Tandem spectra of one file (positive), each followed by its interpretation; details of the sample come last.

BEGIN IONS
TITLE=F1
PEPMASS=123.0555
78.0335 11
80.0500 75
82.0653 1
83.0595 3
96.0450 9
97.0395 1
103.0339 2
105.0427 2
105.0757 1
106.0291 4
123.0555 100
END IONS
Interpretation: [M+H]+ of C6H6N2O, probably Nicotinamide, NC(=O)c1cccnc1. Likely class: Pyridines and derivatives. (p = 0.89). RT 305 s.
Annotated peaks: 78.0335: C5H4N+ (loss of CH3NO) | 80.0500: C5H6N+ (loss of HNCO) | 96.0450: C5H6NO+ (loss of HCN) | 106.0291: C6H4NO+ (loss of NH3) | 123.0555: precursor
Candidates for C6H6N2O [M+H]+, with the chance of each: Nicotinamide, NC(=O)c1cccnc1 (0.89) | not listed (0.11)

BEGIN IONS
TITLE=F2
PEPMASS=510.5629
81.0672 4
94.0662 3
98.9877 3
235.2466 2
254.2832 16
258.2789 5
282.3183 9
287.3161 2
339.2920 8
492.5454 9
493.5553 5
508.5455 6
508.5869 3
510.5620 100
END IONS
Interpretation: Tentative composition C34H72NO+. This scan alone may not settle the call. RT 306 s.

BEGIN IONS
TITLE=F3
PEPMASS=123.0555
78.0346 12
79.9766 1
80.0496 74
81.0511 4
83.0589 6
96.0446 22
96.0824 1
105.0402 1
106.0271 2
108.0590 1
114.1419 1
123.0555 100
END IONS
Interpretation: [M+H]+ of C6H6N2O, probably Nicotinamide, NC(=O)c1cccnc1. Likely class: Pyridines and derivatives. This scan alone may not settle the call. (p = 0.85). RT 307 s.
Annotated peaks: 78.0346: C5H4N+ (loss of CH3NO) | 80.0496: C5H6N+ (loss of HNCO) | 96.0446: C5H6NO+ (loss of HCN) | 123.0555: precursor
Candidates for C6H6N2O [M+H]+, with the chance of each: Nicotinamide, NC(=O)c1cccnc1 (0.85) | not listed (0.15)

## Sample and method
Species: Mus musculus
Mass spectrometer: maXis
Run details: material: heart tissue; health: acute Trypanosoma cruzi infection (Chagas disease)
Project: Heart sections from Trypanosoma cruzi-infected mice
